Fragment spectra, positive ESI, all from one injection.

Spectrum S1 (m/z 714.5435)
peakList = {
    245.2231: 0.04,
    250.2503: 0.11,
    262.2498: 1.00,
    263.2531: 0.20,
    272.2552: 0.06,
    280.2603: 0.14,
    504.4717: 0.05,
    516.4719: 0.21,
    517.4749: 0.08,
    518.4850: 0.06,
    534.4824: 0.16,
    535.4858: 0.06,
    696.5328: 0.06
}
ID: Ion formula C40H76NO9+; adduct and structure open. Much of the strong signal is not assigned to this ion. Observed at 601 s.

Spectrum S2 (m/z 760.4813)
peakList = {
    108.0855: 0.13,
    117.0895: (0.21, "C6H13O2+"),
    120.9647: 0.39,
    164.0062: 1.00,
    175.1305: 0.13,
    184.0709: 0.44,
    597.4811: 0.54,
    598.4866: 0.26,
    599.4937: 0.20,
    601.5121: 0.59,
    602.5171: 0.23,
    617.5079: 0.37,
    618.5114: 0.13,
    619.4632: 0.94,
    620.4664: 0.39,
    717.4379: 0.55,
    718.4396: 0.22,
    760.4803: (1.00, "precursor")
}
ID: Ion formula probably C41H72NNaO8P+. This ion alone may not settle the call. Confidence 0.78. Observed at 609 s.

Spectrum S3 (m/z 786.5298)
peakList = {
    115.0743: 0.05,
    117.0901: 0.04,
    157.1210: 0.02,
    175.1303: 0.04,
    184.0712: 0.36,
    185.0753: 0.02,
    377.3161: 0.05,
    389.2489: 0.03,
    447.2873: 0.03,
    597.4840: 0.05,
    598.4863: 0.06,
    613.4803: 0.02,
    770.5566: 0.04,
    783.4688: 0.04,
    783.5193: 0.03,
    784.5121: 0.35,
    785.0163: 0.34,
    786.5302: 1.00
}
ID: Ion formula probably C42H77NO10P+. Observed at 612 s.

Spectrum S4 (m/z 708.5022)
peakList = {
    99.0812: (0.22, "C6H11O+"),
    115.0748: (0.18, "C6H11O2+"),
    117.0928: (0.20, "C6H13O2+"),
    157.1236: (1.00, "C9H17O2+"),
    175.1347: (0.18, "C9H19O3+"),
    215.1661: (0.16, "C12H23O3+"),
    337.2720: (0.12, "C21H37O3+"),
    371.2445: 0.18,
    429.2867: 0.19,
    573.4869: (0.22, "C37H65O4+ (loss of C3H6NO3P)"),
    595.4742: 0.22,
    597.4932: (0.21, "C39H65O4+ (loss of CH6NO3P)"),
    611.4662: 0.15,
    613.4832: 0.16,
    615.4971: 0.39,
    693.4504: 0.15,
    704.9648: 0.15,
    705.4758: 0.24
}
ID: Ion formula probably C40H71NO7P+. This scan alone may not settle the call. Confidence 0.65. Observed at 626 s.

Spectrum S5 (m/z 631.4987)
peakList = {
    117.0913: (0.32, "C6H13O2+"),
    135.1174: (0.32, "C10H15+"),
    149.1335: (0.27, "C11H17+"),
    205.1594: (0.21, "C14H21O+"),
    275.2031: (0.38, "C18H27O2+"),
    277.2173: (0.54, "C18H29O2+"),
    309.2818: (0.95, "C20H37O2+"),
    323.2923: (0.24, "C21H39O2+"),
    325.2756: (0.24, "C20H37O3+"),
    337.2751: (1.00, "C21H37O3+"),
    338.2751: 0.36,
    339.2856: (0.21, "C21H39O3+"),
    351.2544: (0.44, "C21H35O4+"),
    613.4904: 0.44,
    614.4897: 0.25,
    628.7507: 0.61,
    629.0812: 0.55,
    629.4301: 0.84
}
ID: Ion formula probably C39H67O6+. Observed at 634 s.

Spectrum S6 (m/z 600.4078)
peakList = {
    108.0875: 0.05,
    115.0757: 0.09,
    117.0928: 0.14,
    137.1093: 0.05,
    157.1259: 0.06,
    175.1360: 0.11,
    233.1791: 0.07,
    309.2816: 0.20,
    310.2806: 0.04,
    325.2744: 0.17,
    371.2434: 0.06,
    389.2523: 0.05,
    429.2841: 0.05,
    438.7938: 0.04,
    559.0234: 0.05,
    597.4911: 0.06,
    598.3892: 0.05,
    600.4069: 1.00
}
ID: Fragments with one fitting formula: 137.1093 C8H13N2+, 117.0928 C6H13O2+. Observed at 636 s.

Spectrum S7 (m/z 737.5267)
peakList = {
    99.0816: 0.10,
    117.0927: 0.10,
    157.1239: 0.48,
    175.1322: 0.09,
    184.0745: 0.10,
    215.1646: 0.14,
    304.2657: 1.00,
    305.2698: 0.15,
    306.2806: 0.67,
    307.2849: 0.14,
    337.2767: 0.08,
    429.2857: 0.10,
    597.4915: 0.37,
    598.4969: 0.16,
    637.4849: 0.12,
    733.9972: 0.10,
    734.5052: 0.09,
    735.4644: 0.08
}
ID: Fragments with one fitting formula: 117.0927 C6H13O2+. Observed at 639 s.

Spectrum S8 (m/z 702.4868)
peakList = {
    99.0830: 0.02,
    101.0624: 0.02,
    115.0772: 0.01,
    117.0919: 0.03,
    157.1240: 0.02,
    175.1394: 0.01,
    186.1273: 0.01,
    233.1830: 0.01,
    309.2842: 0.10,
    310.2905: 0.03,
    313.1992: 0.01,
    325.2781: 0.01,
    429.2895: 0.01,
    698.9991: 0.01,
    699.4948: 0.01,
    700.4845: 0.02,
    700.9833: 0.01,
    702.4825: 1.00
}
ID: Fragments with one fitting formula: 157.1240 C9H17O2+, 115.0772 C6H11O2+. Observed at 648 s.

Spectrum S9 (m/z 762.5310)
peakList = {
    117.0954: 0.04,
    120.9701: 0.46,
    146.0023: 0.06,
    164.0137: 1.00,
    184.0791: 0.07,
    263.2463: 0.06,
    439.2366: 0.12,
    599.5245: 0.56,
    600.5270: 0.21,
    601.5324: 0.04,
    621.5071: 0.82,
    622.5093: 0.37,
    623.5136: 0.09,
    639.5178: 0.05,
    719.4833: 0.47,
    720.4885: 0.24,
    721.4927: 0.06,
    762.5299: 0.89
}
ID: Precursor loses C3H6 to 720.4885, C2H8NO4P to 621.5071. Observed at 656 s.

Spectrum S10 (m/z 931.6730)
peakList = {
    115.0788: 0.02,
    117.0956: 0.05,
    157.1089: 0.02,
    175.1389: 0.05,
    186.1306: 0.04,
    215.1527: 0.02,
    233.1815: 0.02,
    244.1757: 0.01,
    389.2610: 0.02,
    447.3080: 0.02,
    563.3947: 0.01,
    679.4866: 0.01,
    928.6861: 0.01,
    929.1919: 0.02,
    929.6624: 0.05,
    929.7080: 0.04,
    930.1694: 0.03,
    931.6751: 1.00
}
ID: Not annotated. Observed at 668 s.

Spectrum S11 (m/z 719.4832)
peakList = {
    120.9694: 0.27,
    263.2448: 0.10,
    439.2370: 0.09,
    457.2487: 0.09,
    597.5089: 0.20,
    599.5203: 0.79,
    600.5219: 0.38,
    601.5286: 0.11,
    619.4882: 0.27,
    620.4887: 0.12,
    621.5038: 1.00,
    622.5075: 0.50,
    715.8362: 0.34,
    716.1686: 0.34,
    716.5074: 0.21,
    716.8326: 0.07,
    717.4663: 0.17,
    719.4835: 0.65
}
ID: Precursor loses H3PO4 to 621.5038. Observed at 735 s.

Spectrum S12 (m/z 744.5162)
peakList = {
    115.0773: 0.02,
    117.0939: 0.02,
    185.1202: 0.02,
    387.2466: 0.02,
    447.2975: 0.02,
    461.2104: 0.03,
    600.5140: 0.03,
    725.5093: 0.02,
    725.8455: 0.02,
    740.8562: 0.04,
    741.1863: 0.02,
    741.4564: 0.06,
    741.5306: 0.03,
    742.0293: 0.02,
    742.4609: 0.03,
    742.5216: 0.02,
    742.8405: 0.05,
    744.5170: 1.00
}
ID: Fragments with one fitting formula: 115.0773 C6H11O2+. Observed at 764 s.

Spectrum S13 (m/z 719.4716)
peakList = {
    117.0919: (0.09, "C6H13O2+"),
    120.9683: (0.18, "C2H2O4P+"),
    175.1374: 0.09,
    186.1264: 0.08,
    263.2399: (0.11, "C18H31O+"),
    389.2528: 0.08,
    438.2936: 0.07,
    439.2272: 0.08,
    599.5108: 0.80,
    600.5150: 0.34,
    601.5175: 0.13,
    621.4919: (1.00, "C39H66NaO4+ (loss of H3PO4)"),
    622.4969: 0.46,
    623.4955: 0.08,
    716.5130: 0.13,
    717.0184: 0.07,
    717.5206: 0.26,
    719.4719: 0.64
}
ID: A weak lead: PA 36:4, C39H69O8P, [M+Na]+. Confidence 0.53. Observed at 773 s.

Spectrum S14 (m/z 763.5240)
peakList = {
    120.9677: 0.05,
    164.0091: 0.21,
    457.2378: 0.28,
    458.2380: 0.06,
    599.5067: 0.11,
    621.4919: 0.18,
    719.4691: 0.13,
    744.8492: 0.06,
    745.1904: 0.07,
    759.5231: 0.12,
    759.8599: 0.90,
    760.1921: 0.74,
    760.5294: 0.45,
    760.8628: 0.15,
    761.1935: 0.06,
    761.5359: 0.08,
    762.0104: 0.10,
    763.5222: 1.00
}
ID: Ion formula probably C44H76O8P+. This ion alone may not settle the call. Observed at 778 s.

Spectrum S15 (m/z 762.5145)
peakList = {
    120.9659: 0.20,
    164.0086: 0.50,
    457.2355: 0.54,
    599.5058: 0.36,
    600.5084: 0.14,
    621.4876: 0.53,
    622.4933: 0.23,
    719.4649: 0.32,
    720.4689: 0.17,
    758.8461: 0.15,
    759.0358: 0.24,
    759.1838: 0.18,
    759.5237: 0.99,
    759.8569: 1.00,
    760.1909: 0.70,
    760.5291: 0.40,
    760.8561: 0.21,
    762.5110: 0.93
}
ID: Ion formula C41H74NNaO8P+; adduct and structure open. This ion alone may not settle the call. Observed at 784 s.

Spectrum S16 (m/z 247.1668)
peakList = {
    83.0601: (0.05, "C4H7N2+ (loss of C8H12N4)"),
    107.0615: (0.12, "C6H7N2+ (loss of C6H12N4)"),
    124.0873: (1.00, "C6H10N3+ (loss of C6H9N3)"),
    148.0875: (0.18, "C8H10N3+ (loss of C4H9N3)"),
    165.1099: 0.08
}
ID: Ion formula probably C12H19N6+. Confidence 0.74. Observed at 792 s.

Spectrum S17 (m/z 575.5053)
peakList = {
    71.0869: (0.05, "C5H11+"),
    81.0707: (0.08, "C6H9+"),
    95.0863: (0.20, "C7H11+"),
    109.1008: (0.06, "C8H13+"),
    121.1041: 0.06,
    123.1182: (0.12, "C9H15+"),
    133.1014: (0.04, "C10H13+"),
    135.1192: 0.06,
    137.1336: (0.10, "C10H17+"),
    149.1349: 0.05,
    151.1484: (0.05, "C11H19+"),
    161.1320: (0.04, "C12H17+"),
    175.1475: (0.04, "C13H19+"),
    184.0695: 0.04,
    239.2380: (0.15, "C16H31O+"),
    263.2350: (0.11, "C18H31O+"),
    573.4886: 0.24,
    575.5044: (1.00, "precursor")
}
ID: Ion formula probably C37H67O4+. Confidence 0.56. Observed at 794 s.

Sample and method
Source given for the study: food metagenome
Acquired on: maXis
Preparation in this study: Food samples extracted following Global FoodOmics protocol; analysed by untargeted LC-MS/MS on a maXis qTOF instrument; injection volume and dilution vary.
Sample: material: soylent; method: dilution 1x
Project: GFOP - subsets - Qemistree
Keywords: food, global foodomics
